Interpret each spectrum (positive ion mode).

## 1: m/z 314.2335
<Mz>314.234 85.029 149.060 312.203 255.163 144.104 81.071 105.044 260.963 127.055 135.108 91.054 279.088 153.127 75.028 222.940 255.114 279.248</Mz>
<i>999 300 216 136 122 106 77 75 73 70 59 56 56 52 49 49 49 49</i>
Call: Ion formula probably C17H32NO4+. Elutes at 5.6 min.

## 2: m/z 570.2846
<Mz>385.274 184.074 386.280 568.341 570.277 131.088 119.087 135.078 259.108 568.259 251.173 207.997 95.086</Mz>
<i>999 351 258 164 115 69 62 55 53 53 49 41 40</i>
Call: Ion formula probably C28H45NO9P+. Elutes at 7.8 min.

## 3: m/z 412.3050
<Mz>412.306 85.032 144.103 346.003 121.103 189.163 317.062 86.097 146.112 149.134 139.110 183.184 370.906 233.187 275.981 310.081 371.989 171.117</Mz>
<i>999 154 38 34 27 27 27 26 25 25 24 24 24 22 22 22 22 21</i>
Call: Ion formula probably C23H42NO5+. A better scan would help confirm this. Elutes at 6.9 min.

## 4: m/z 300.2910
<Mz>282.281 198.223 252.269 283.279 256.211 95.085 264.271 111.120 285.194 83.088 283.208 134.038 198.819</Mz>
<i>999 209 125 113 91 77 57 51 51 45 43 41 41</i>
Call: Likely formula C18H37NO2 ([M+H]+, ion C18H38NO2+). Confidence 0.79. Elutes at 7.7 min.
Assigned peaks: 95.085: C7H11+; 198.223: C13H28N+; 252.269: C17H34N+; 264.271: C18H34N+; 282.281: C18H36NO+

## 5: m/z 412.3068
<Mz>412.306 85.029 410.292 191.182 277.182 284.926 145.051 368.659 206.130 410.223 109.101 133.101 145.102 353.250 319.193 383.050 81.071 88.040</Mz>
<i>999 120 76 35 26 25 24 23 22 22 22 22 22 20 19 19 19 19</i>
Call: Ion formula probably C23H42NO5+. Elutes at 6.8 min.

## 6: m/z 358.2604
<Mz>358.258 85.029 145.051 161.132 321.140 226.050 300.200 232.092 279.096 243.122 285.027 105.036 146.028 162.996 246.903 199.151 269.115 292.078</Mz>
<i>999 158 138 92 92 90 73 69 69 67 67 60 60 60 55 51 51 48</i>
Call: Ion formula probably C19H36NO5+. A better scan would help confirm this. Elutes at 5.8 min.

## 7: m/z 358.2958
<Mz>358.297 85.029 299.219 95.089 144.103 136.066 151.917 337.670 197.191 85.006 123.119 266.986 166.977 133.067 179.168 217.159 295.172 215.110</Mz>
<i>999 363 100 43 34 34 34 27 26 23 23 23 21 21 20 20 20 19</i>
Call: Ion formula probably C20H40NO4+. Confidence 0.70. Elutes at 7.4 min.
Assigned peaks: 85.029: C4H5O2+; 144.103: C7H14NO2+; 197.191: C13H25O+; 358.297: precursor

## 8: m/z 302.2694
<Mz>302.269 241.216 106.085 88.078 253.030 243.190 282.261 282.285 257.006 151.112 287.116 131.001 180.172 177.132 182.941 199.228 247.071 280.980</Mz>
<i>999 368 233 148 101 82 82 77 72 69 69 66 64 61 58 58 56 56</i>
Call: Likely formula C17H35NO3 ([M+H]+, ion C17H36NO3+). Elutes at 7.6 min.

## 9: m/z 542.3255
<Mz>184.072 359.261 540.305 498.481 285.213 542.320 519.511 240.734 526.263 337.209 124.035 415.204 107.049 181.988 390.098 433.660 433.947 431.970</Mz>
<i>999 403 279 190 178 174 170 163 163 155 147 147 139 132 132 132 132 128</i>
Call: Ion formula C28H49NO7P+; adduct and structure open. A better scan would help confirm this. Some main peaks are unassigned, so the spectrum may be mixed. Elutes at 7.5 min.

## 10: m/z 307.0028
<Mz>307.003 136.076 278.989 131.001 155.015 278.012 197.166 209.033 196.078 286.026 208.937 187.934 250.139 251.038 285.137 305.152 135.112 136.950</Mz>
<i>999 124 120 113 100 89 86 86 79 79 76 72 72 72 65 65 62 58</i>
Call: Ion formula C10H9ClN4NaO2S+; adduct and structure open. Another ion of the same compound would help confirm this. Elutes at 3.9 min.

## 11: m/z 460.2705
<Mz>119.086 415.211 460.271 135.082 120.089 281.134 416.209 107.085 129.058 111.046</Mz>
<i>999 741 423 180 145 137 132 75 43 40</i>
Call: Neutral losses: C2H7N to 415.211. By mass alone: 135.082 C9H11O+, 119.086 C9H11+. Elutes at 7.2 min.

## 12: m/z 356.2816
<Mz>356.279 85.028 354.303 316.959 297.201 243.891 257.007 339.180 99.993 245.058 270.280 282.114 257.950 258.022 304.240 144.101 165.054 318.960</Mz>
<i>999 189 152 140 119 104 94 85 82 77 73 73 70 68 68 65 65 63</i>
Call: Ion formula probably C20H38NO4+. A better scan would help confirm this. Elutes at 7.0 min.

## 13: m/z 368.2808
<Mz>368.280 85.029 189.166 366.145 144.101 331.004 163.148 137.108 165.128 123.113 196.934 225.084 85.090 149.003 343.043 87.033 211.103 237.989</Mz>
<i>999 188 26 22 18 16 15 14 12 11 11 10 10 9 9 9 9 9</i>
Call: Ion formula probably C21H38NO4+. Likely class: Fatty Acyls. Confidence 0.85. Elutes at 6.9 min.
Assigned peaks: 85.029: C4H5O2+; 163.148: C12H19+; 165.128: C11H17O+; 189.166: C14H21+; 368.280: precursor

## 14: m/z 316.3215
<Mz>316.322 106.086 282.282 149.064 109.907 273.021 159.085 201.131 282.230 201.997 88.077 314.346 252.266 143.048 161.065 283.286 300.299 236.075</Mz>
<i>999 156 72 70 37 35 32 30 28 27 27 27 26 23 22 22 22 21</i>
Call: Ion formula probably C19H42NO2+. Elutes at 7.4 min.

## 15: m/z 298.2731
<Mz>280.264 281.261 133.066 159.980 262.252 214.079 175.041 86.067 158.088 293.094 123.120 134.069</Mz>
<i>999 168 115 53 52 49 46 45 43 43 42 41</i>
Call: Likely formula C18H35NO2 ([M+H]+, ion C18H36NO2+). Confidence 0.87. Elutes at 7.1 min.
Assigned peaks: 262.252: C18H32N+; 280.264: C18H34NO+
Ranked candidates for C18H35NO2 [M+H]+: Cassine, CC(=O)CCCCCCCCCCC1CCC(O)C(C)N1: 0.39; 3-dehydrosphingosine, CCCCCCCCCCCCCC=CC(=O)C(N)CO: 0.05; none of these: 0.56

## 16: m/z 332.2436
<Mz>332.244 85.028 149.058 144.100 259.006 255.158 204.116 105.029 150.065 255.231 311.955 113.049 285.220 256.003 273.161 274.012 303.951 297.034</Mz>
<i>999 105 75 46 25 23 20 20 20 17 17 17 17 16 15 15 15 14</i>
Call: Ion formula probably C17H34NO5+. Elutes at 5.2 min.

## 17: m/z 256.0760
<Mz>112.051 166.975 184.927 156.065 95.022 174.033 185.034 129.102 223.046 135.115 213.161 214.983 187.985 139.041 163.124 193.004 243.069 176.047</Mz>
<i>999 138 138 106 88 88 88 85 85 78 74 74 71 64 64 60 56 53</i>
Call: Tentative formulas, best first: C10H14N3O3S+ (score 0.14, explains 45%). Elutes at 3.0 min.

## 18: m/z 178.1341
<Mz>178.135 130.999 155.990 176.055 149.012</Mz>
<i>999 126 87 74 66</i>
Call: Ion formula probably C10H16N3+. Elutes at 3.1 min.

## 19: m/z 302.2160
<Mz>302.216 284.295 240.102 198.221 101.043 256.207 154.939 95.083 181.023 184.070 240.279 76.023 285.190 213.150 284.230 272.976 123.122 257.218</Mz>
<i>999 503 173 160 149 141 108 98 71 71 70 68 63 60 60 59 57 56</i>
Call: Ion formula probably C16H32NO2S+. A better scan would help confirm this. Elutes at 7.9 min.

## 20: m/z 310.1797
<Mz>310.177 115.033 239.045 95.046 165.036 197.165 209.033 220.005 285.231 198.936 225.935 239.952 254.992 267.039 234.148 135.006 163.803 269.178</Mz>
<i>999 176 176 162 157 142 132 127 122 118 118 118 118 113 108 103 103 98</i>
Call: Ion formula probably C18H25NNaO2+. Another ion of the same compound would help confirm this. Some main peaks are unassigned, so the spectrum may be mixed. Elutes at 7.5 min.

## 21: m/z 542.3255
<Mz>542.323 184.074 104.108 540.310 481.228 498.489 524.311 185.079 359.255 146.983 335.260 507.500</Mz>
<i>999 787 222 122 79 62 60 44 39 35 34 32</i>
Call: A weak lead: LPC 20:5, C28H48NO7P, [M+H]+. Confidence 0.66. Elutes at 7.6 min.
Assigned peaks: 104.108: C5H14NO+; 184.074: C5H15NO4P+; 335.260: C21H35O3+; 524.311: C28H47NO6P+; 542.323: precursor

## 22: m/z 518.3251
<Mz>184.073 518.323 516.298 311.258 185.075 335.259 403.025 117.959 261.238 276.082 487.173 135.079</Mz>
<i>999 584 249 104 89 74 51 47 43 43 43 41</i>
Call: A weak lead: LPC 18:3, C26H48NO7P, [M+H]+. Confidence 0.56. Elutes at 7.5 min.
Assigned peaks: 184.073: C5H15NO4P+; 311.258: C19H35O3+; 335.259: C21H35O3+; 518.323: precursor

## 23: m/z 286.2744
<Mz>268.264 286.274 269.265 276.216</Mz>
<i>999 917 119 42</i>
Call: Ion formula C17H36NO2+; adduct and structure open. A better scan would help confirm this. Confidence 0.97. Elutes at 7.2 min.
Assigned peaks: 268.264: C17H34NO+; 286.274: precursor

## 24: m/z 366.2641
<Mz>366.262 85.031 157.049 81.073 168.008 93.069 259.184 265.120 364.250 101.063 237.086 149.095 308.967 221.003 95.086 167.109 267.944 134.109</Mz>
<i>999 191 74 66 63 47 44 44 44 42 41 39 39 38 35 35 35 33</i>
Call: By mass alone: 167.109 C10H15O2+, 95.086 C7H11+. Elutes at 6.5 min.

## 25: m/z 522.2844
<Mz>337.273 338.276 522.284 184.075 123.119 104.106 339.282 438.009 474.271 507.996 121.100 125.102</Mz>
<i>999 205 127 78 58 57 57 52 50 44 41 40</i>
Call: Ion formula probably C24H45NO9P+. Confidence 0.76. Elutes at 7.7 min.
Assigned peaks: 104.106: C5H14NO+; 121.100: C9H13+; 184.075: C5H15NO4P+; 337.273: C21H37O3+; 522.284: precursor

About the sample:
Species: Mus musculus
Acquired on: maXis
Preparation in this study: Tissue and biofluid extracts analysed by LC-MS/MS on a Bruker maXis qTOF; dilution series and pooled mixes included as quality controls.
Run details: treatment: poly I:C, Streptococcus; material: placenta
Data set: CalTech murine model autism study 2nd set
